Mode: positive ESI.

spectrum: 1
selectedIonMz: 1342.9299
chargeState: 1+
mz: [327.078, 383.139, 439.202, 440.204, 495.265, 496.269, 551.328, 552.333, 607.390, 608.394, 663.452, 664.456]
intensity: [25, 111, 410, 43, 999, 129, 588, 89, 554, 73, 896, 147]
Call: Best ion formula, uncertain: C84H130NO8P2+. This ion alone may not settle the call. Much of the strong signal is not assigned to this ion. Retention 11.3 min.

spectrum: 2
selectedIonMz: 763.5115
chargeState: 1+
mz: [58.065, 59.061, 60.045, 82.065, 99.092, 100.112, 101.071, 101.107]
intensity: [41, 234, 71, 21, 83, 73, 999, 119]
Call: By mass alone: 101.107 C5H13N2+, 101.071 C4H9N2O+, 100.112 C6H14N+, 99.092 C5H11N2+, 60.045 C2H6NO+, 59.061 C2H7N2+. Formula: undetermined. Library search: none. Retention 11.3 min.

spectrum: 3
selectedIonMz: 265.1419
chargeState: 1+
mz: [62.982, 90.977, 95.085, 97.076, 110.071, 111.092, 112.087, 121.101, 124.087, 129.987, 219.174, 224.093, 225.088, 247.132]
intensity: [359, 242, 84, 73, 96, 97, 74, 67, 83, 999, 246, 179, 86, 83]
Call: Best ion formula, uncertain: C15H21O4+. This spectrum alone may not be enough to confirm it. Much of the strong signal is not assigned to this ion. Retention 11.9 min.

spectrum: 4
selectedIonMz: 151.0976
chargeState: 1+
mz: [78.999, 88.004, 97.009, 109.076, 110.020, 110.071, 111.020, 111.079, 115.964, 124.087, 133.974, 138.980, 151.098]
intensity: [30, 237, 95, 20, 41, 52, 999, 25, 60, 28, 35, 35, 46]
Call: Best ion formula, uncertain: C7H11N4+. Much of the strong signal is not assigned to this ion. Retention 12.0 min.

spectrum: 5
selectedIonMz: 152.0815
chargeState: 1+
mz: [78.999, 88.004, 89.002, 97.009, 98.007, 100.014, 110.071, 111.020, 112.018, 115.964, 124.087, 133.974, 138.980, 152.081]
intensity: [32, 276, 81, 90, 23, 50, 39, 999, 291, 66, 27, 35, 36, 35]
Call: Best ion formula, uncertain: C7H10N3O+. This spectrum alone may not be enough to confirm it. Much of the strong signal is not assigned to this ion. Retention 12.0 min.

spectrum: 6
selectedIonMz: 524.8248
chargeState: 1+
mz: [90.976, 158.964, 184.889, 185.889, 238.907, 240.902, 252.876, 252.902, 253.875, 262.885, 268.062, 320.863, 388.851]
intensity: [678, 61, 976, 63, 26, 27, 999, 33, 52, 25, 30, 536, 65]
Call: Reads as inorganic or metal-containing ion. (p = 0.80). Retention 12.1 min.

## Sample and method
Source given for the study: built environment
Instrument: Q Exactive
Preparation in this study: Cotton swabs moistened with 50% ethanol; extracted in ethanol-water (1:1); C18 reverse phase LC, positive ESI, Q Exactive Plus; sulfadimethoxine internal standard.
Method: C18 positive ESI Q Exactive Plus
Setting: research building
Material: linoleum surface swab
Extract: 50% ethanol
Surface location: floor_lab
Title: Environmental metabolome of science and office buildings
